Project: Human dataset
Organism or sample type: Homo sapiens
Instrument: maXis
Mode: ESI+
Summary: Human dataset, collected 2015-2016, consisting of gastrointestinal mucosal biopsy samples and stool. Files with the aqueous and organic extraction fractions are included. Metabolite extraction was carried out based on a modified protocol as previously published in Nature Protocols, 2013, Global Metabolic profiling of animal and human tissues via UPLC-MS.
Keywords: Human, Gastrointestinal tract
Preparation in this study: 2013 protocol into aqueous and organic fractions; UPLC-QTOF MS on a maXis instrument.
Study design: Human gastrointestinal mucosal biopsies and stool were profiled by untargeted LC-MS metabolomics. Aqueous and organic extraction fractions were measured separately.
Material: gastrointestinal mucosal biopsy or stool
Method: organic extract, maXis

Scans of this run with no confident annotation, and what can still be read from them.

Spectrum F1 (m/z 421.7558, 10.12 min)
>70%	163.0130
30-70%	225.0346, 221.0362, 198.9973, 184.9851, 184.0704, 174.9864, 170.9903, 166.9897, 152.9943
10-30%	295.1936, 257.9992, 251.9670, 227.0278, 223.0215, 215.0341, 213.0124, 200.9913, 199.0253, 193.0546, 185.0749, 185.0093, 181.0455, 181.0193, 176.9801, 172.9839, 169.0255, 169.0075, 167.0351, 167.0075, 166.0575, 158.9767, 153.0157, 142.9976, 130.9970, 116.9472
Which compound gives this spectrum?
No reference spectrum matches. Formula: undetermined. Low-mass fragments fit 142.9976 C5H3O5+.

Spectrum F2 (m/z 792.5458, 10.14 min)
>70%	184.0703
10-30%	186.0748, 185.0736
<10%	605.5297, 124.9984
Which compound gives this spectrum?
Ion formula probably C43H80NNaO8P+. Another ion of the same compound would help confirm this. Confidence 0.60.

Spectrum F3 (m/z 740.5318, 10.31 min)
>70%	603.5156
10-30%	604.5141, 184.0680
<10%	740.5251 [precursor], 683.4791, 682.4638, 681.4601 [C38H66O8P+], 602.4991, 601.4940, 537.5026 [C38H65O+], 363.2812, 341.2949, 337.2650, 306.2715, 267.2598, 263.2646, 263.2301, 161.1268, 147.1100, 146.9791, 123.1133, 109.0998, 95.0820
What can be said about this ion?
Ion formula probably C41H75NO8P+. This scan alone may not settle the call. Confidence 0.64.

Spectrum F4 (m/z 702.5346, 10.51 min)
>70%	339.2853
30-70%	364.2572
10-30%	340.2924, 313.2719 [C19H37O3+], 279.2684 [C19H35O+], 184.0731 [C5H15NO4P+]
<10%	562.5184, 561.5225, 439.1320, 392.2827, 390.2709, 365.2628, 341.2925, 339.3349, 337.2701, 314.2748, 311.2539, 309.2957, 308.2935 [C20H38NO+], 280.2672 [C18H34NO+], 266.2815, 265.2487, 247.2371, 205.1983, 163.1443, 155.0109, 140.8351, 137.1345 [C10H17+], 135.1171 [C10H15+], 121.1026, 111.1159 [C8H15+], 111.0799 [C7H11O+], 109.1003, 97.1011 [C7H13+], 95.0862 [C7H11+]
What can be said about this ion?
Ion formula probably C39H77NO7P+. This scan alone may not settle the call. Confidence 0.78.

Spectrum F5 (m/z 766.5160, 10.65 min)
>70%	629.5208, 184.0669
30-70%	627.5043
10-30%	723.4617, 709.4828, 628.5081, 603.5005, 389.2859, 341.2964, 332.2809 [C18H38NO4+], 186.0689, 185.0673, 164.0009, 95.0829
<10%	766.5059, 711.4615, 707.4572, 630.5243, 605.5058, 563.5084, 439.2164, 390.2929, 289.2363 [C16H33O4+], 267.2606, 215.1671 [C12H23O3+], 203.1725, 151.1402, 149.1261, 146.9772, 135.1102, 121.0978, 120.9612, 119.0845 [C9H11+], 109.0980, 107.0819, 93.0670
Which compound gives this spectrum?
Likely the lipid PE O-36:3 (C41H78NO7P, [M+K]+). Another ion of the same compound would help confirm this. Confidence 0.78.

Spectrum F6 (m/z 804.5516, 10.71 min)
>70%	625.5211, 184.0759, 146.9847 [C4H4O4P+]
30-70%	749.5151, 603.5395
10-30%	750.5204, 626.5247
<10%	802.6323, 802.5228, 749.6322, 623.5084, 619.5356, 604.5395, 506.3650, 502.3356, 465.2414, 267.2698 [C18H35O+], 198.0953, 185.0813, 135.1184 [C10H15+], 121.1033 [C9H13+], 107.0869, 95.0872
Which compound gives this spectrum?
A weak lead: PC 36:4, C44H80NO8P, [M+Na]+. Confidence 0.51.

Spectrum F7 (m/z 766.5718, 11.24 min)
>70%	629.5545 [C41H73O4+], 184.0757
30-70%	709.5202 [C41H74O7P+], 627.5361, 146.9845 [C4H4O4P+]
10-30%	766.5698 [precursor], 723.4905, 710.5253, 707.4984 [C41H72O7P+], 628.5411, 626.5300 [C37H73NO4P+], 625.5190, 585.5176, 563.5423 [C37H71O3+], 389.3078 [C25H41O3+], 341.3087 [C21H41O3+], 185.0799, 164.0124, 111.1170 [C8H15+]
<10%	604.5380, 584.5131, 577.5126, 564.5499 [C40H70N+], 490.3680 [C26H53NO5P+], 390.3155, 342.3133, 341.3739, 337.2774 [C21H37O3+], 293.2877 [C20H37O+], 267.2711 [C18H35O+], 203.1791 [C15H23+], 189.1666 [C14H21+], 186.0789, 147.9865, 137.1362, 109.1020 [C8H13+]
Identity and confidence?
Ion formula probably C44H81NO7P+. Confidence 0.58.

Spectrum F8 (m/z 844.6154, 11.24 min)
>70%	184.0765 [C12H10NO+]
10-30%	661.6158, 659.6028 [C43H79O4+]
<10%	844.6209, 786.6059, 786.5670, 660.6066, 657.6365, 506.3637, 352.2878, 265.2552, 185.0813, 149.1331 [C11H17+], 146.9839 [C4H4O4P+]
Annotation?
A weak lead: PS 40:2, C46H86NO10P, [M+H]+. This scan alone may not settle the call. Confidence 0.55.

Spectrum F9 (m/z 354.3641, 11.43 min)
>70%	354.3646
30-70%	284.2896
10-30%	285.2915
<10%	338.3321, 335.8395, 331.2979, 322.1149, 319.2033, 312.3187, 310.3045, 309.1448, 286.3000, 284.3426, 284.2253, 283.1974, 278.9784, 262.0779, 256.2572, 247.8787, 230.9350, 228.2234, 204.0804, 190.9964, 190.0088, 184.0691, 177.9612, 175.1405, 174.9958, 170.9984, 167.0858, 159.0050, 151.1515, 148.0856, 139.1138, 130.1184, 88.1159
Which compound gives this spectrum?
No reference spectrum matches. Formula: undetermined. Losses from the precursor: C3H6 to 312.3187, C5H8 to 286.3000.

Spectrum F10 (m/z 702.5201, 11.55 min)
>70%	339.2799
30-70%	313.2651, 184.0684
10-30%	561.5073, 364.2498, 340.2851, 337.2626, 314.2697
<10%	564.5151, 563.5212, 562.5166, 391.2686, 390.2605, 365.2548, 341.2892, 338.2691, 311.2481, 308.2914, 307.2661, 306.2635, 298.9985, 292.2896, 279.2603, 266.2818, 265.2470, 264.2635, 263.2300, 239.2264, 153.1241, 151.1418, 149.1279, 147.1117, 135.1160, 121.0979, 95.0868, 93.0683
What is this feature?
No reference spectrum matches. Formula: undetermined. Losses from the precursor: C2H8NO4P to 561.5073. Low-mass fragments fit 149.1279 C6H17N2O2+, 147.1117 C6H15N2O2+.

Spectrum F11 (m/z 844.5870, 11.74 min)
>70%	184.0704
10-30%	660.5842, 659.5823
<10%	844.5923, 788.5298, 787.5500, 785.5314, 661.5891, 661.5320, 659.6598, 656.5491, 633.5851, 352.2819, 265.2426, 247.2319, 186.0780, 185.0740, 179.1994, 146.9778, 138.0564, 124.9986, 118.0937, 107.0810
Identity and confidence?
Ion formula probably C49H83NO8P+.

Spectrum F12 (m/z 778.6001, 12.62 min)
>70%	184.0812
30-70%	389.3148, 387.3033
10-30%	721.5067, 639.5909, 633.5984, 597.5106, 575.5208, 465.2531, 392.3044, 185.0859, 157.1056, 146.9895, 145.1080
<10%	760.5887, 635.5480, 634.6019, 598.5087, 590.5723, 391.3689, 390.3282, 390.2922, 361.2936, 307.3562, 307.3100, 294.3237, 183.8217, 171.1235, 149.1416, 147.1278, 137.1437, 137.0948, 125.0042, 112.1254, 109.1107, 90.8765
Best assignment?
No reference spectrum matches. Formula: undetermined. Losses from the precursor: C8H13NO5 to 575.5208. Low-mass fragments fit 149.1416 C5H17N4O+.

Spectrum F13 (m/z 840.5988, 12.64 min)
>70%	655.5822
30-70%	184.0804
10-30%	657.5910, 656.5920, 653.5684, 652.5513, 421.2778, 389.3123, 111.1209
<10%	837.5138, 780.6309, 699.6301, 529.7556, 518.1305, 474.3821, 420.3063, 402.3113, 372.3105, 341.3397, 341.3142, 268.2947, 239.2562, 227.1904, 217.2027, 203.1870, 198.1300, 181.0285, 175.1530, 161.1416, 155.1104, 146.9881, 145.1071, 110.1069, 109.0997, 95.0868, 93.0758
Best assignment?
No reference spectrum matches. Formula: undetermined. Low-mass fragments fit 161.1416 C6H17N4O+, 95.0868 C7H11+.

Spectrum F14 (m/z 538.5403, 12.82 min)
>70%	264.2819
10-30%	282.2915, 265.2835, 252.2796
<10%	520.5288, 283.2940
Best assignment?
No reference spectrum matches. Formula candidates: C38H68N+, score 0.39.

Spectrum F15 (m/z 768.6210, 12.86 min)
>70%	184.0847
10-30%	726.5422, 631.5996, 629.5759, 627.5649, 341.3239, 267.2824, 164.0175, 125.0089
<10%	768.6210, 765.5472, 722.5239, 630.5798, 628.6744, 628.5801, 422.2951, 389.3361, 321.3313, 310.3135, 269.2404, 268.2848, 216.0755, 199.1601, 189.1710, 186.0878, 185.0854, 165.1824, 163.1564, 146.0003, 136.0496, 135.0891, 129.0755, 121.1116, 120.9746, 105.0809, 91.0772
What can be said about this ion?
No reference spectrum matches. Formula: undetermined. Low-mass fragments fit 163.1564 C6H19N4O+, 91.0772 C4H11O2+.

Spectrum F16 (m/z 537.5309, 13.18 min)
>70%	282.2787 [C18H36NO+]
30-70%	264.2673 [C18H34N+]
10-30%	535.3174, 460.3223, 300.3057, 283.2812, 281.2918, 280.2704
<10%	537.5286, 521.5062 [C33H65N2O2+], 520.5035, 517.2028, 495.3334, 422.3761, 401.3564, 381.8010, 362.3025, 337.3597 [C22H45N2+], 327.3511, 299.3003, 284.2947 [C18H38NO+], 280.8997, 279.7615, 267.1792, 266.2962, 266.2702, 265.2709, 255.2543, 252.2751, 241.0002, 232.1647, 210.9306, 183.1759 [C12H23O+], 151.1496 [C11H19+], 121.1043, 109.1080
Best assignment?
[M+H]+ of C34H68N2O2; a weak lead is N-[2-(hexadecanoylamino)ethyl]hexadecanamide, CCCCCCCCCCCCCCCC(=O)NCCNC(=O)CCCCCCCCCCCCCCC or something close to it. This scan alone may not settle the call. Confidence 0.54.
Ranked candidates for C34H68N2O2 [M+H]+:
N-[2-(hexadecanoylamino)ethyl]hexadecanamide, CCCCCCCCCCCCCCCC(=O)NCCNC(=O)CCCCCCCCCCCCCCC, p=54%
something else, p=46%
